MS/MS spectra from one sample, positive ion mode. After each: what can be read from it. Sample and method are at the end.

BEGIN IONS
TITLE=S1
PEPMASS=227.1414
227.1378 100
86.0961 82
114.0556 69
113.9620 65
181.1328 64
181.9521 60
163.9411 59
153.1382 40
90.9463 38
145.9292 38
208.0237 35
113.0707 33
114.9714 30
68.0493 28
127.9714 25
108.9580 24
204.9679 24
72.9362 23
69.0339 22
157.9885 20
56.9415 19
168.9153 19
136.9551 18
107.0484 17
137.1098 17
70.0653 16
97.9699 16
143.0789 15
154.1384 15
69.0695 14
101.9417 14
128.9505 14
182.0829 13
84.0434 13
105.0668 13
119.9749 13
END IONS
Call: C11H19N2O3+; most likely C11H18N2O3 as [M+H]+. No structure assigned. Much of the strong signal is not assigned to this ion. tR 1.6 min.

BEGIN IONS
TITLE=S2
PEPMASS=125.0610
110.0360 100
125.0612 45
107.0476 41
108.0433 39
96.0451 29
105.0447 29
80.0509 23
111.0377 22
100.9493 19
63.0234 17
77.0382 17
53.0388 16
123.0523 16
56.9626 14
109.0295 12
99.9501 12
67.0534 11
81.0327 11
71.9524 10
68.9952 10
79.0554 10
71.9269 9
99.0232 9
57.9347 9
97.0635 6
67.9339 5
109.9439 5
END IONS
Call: C7H9O2+; most likely C7H8O2 as [M+H]+. No structure assigned. tR 1.6 min.

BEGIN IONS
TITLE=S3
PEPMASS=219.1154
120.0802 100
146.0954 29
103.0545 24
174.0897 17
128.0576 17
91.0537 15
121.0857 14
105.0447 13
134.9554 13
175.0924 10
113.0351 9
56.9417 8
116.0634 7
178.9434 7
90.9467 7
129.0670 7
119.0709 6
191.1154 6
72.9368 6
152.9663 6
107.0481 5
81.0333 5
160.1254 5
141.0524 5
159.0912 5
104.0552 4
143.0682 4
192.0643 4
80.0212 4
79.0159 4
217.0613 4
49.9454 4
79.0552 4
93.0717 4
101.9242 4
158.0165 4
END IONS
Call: C12H15N2O2+; most likely C12H14N2O2 as [M+H]+. No structure assigned. Confidence 0.82. tR 1.8 min.
Peak formulas, by exact mass: m/z 159.0912 C10H11N2+ (loss of C2H4O2); m/z 146.0954 C10H12N+ (loss of C2H3NO2); m/z 120.0802 C8H10N+ (loss of C4H5NO2); m/z 113.0351 C4H5N2O2+; m/z 107.0481 C7H7O+; m/z 105.0447 C6H5N2+; m/z 103.0545 C8H7+; m/z 91.0537 C7H7+; m/z 81.0333 C5H5O+

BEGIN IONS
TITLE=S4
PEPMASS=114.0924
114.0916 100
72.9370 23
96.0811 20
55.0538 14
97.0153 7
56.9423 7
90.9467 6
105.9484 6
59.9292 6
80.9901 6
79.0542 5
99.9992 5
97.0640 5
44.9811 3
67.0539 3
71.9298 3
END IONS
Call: C6H12NO+; most likely C6H11NO as [M+H]+. No structure assigned. tR 1.8 min.

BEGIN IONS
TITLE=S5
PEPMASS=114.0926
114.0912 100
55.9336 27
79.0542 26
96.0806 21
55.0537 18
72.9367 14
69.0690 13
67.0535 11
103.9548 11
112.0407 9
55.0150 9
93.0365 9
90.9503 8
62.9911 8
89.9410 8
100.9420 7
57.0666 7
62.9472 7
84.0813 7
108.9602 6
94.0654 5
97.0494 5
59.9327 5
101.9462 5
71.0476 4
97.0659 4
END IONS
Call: C6H12NO+; most likely C6H11NO as [M+H]+. No structure assigned. tR 1.9 min.

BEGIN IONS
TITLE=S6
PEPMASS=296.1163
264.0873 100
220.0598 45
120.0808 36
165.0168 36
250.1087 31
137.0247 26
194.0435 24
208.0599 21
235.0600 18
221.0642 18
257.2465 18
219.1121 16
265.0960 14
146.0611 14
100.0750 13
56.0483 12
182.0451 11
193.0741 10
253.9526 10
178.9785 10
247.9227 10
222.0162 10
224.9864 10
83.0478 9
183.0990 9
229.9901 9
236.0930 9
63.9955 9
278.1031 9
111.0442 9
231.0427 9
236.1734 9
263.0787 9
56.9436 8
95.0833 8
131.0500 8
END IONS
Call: C14H18NO6+; most likely C14H17NO6 as [M+H]+. No structure assigned. Confidence 0.84. tR 1.9 min.
Peak formulas, by exact mass: m/z 278.1031 C14H16NO5+ (loss of H2O); m/z 264.0873 C13H14NO5+ (loss of CH4O); m/z 235.0600 C12H11O5+ (loss of C2H7NO); m/z 220.0598 C11H10NO4+ (loss of C3H8O2); m/z 208.0599 C10H10NO4+ (loss of C4H8O2); m/z 194.0435 C9H8NO4+; m/z 193.0741 C10H11NO3+•; m/z 182.0451 C8H8NO4+; m/z 165.0168 C8H5O4+; m/z 120.0808 C8H10N+; m/z 111.0442 C6H7O2+; m/z 100.0750 C5H10NO+; m/z 56.0483 C3H6N+

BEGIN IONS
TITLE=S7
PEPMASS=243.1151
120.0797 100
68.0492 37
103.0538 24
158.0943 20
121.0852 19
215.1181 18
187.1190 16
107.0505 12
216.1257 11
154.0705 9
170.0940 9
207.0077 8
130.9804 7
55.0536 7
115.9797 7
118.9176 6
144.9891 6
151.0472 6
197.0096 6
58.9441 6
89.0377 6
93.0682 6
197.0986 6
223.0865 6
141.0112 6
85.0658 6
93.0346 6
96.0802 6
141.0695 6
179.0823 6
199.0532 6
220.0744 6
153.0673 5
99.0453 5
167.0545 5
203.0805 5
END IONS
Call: C14H15N2O2+; most likely C14H14N2O2 as [M+H]+. No structure assigned. Confidence 0.85. tR 2.2 min.
Peak formulas, by exact mass: m/z 215.1181 C13H15N2O+ (loss of CO); m/z 203.0805 C11H11N2O2+ (loss of C3H4); m/z 179.0823 C9H11N2O2+ (loss of C5H4); m/z 141.0695 C11H9+; m/z 120.0797 C8H10N+; m/z 103.0538 C8H7+; m/z 96.0802 C6H10N+; m/z 89.0377 C7H5+; m/z 68.0492 C4H6N+; m/z 55.0536 C4H7+

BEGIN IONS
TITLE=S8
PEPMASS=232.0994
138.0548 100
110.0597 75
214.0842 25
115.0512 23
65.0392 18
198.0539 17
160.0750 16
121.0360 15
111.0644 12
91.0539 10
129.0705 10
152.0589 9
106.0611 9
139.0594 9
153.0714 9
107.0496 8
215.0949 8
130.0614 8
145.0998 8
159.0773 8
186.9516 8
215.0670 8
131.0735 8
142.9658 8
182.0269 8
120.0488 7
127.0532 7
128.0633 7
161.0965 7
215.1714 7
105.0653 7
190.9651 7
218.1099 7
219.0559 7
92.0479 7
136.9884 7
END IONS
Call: C13H14NO3+; most likely C13H13NO3 as [M+H]+. No structure assigned. Confidence 0.76. tR 2.2 min.
Peak formulas, by exact mass: m/z 198.0539 C12H8NO2+ (loss of CH6O); m/z 161.0965 C11H13O+ (loss of C2HNO2); m/z 160.0750 C10H10NO+ (loss of C3H4O2); m/z 145.0998 C11H13+ (loss of C2HNO3); m/z 138.0548 C7H8NO2+ (loss of C6H6O); m/z 129.0705 C10H9+; m/z 127.0532 C10H7+; m/z 110.0597 C6H8NO+; m/z 107.0496 C7H7O+; m/z 91.0539 C7H7+; m/z 65.0392 C5H5+

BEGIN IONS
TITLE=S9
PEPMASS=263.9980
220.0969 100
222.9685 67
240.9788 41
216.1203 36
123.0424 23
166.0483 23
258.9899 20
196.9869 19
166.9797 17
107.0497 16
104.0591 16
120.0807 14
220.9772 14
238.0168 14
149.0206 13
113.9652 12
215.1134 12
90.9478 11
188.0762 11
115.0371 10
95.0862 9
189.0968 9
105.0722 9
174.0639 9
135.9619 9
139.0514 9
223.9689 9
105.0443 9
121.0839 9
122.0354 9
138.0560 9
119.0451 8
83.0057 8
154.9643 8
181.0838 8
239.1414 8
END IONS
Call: No confident match or formula. tR 2.2 min.

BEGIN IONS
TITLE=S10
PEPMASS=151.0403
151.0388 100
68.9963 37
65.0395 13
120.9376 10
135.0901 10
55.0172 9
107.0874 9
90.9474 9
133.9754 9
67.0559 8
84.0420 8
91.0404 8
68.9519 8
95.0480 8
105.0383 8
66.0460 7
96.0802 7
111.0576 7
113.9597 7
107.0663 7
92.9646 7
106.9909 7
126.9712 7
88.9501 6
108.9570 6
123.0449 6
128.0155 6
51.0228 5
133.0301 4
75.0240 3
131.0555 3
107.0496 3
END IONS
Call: C8H7O3+; most likely C8H6O3 as [M+H]+. No structure assigned. tR 2.3 min.

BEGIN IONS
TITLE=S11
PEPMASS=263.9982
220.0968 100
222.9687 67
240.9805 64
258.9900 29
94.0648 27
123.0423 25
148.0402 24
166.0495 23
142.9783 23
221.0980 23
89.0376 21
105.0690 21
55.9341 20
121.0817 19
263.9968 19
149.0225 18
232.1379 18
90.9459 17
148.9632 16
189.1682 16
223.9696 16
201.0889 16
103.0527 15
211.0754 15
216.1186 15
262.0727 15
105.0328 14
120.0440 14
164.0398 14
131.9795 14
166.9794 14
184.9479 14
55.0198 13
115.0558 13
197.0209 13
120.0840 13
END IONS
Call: Not annotated. tR 2.3 min.

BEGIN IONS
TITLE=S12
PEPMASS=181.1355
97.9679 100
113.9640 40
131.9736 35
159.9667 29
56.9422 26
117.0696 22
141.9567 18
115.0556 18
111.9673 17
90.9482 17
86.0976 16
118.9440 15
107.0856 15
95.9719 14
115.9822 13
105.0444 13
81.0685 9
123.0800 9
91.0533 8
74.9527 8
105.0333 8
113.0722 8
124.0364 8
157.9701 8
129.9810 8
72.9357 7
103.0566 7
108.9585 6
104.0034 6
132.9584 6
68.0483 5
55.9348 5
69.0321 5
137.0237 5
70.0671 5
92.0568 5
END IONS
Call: Best ion formula, uncertain: C10H17N2O+. This scan alone may not settle the call. Much of the strong signal is not assigned to this ion. tR 2.6 min.

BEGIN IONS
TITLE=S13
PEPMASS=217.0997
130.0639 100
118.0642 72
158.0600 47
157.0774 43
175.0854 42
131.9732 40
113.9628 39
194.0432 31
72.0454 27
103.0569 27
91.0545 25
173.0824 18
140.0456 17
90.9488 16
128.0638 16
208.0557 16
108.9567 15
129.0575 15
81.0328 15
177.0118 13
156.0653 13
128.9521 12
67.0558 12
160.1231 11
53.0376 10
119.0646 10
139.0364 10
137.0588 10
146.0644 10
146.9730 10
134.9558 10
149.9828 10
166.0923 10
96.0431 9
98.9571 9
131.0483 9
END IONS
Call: C12H13N2O2+; most likely C12H12N2O2 as [M+H]+. No structure assigned. tR 2.6 min.

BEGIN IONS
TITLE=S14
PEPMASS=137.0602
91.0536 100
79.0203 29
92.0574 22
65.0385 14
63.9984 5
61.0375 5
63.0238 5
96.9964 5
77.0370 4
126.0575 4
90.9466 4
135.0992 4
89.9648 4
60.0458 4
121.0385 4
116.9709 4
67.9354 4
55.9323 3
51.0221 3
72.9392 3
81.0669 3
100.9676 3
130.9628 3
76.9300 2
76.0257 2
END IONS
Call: Best ion formula, uncertain: C8H9O2+. This scan alone may not settle the call. Confidence 0.89. tR 2.8 min.
Structure candidates for C8H8O2 [M+H]+, most likely first: 3,4-Dihydroxystyrene, C=Cc1ccc(O)c(O)c1: 0.13; 2-hydroxy-3-methylcyclohepta-2,4,6-trien-1-one, Cc1ccccc(=O)c1O: 0.03; 2'-Hydroxyacetophenone, CC(=O)c1ccccc1O: 0.03; Phenylacetic acid, O=C(O)Cc1ccccc1: 0.03; not listed: 0.78
Peak formulas, by exact mass: m/z 91.0536 C7H7+ (loss of CH2O2); m/z 65.0385 C5H5+ (loss of C3H4O2); m/z 63.0238 C5H3+ (loss of C3H6O2)

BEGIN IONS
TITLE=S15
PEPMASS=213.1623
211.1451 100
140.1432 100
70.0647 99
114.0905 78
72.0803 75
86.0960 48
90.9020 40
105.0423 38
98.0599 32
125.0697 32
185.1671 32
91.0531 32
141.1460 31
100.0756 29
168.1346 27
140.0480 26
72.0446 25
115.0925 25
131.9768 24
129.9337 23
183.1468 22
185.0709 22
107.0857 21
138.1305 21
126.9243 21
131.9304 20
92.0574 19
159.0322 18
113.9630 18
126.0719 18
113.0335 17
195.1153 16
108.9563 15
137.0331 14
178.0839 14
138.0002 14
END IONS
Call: The ion is C11H21N2O2+. tR 3.0 min.

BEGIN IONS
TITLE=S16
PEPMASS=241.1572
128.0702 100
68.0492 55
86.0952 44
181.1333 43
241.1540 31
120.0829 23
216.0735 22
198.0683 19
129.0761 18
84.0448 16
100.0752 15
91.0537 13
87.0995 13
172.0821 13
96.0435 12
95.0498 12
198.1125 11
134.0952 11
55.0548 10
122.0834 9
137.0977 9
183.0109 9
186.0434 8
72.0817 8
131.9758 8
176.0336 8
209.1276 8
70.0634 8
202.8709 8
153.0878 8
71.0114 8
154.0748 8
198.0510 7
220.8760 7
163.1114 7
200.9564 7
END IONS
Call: C12H21N2O3+; most likely C12H20N2O3 as [M+H]+. No structure assigned. Confidence 0.88. tR 3.1 min.
Structure candidates for C12H20N2O3 [M+H]+, most likely first: Methylcordysinin A, COC1CCC2C(=O)NC(CC(C)C)C(=O)N12: 0.19; Gallaecimonamide B, COC12CCCN1C(=O)C(CC(C)C)NC2=O: 0.14; CCC(C)C1NC(=O)C2CCC(OC)N2C1=O (in silico): 0.07; not listed: 0.60
Peak formulas, by exact mass: m/z 241.1540 C12H21N2O3+ (precursor); m/z 209.1276 C11H17N2O2+ (loss of CH4O); m/z 198.1125 C10H16NO3+ (loss of C2H5N); m/z 181.1333 C10H17N2O+ (loss of C2H4O2); m/z 163.1114 C11H15O+ (loss of CH6N2O2); m/z 134.0952 C9H12N+; m/z 128.0702 C6H10NO2+; m/z 100.0752 C5H10NO+; m/z 96.0435 C5H6NO+; m/z 95.0498 C6H7O+; m/z 91.0537 C7H7+; m/z 86.0952 C5H12N+; m/z 84.0448 C4H6NO+; m/z 72.0817 C4H10N+; m/z 68.0492 C4H6N+; m/z 55.0548 C4H7+

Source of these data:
Organism: Stachybotrys
Mass spectrometer: Xevo G2 Q-Tof
Study: Stachybotrys at
Keywords: spirolactans
Accession: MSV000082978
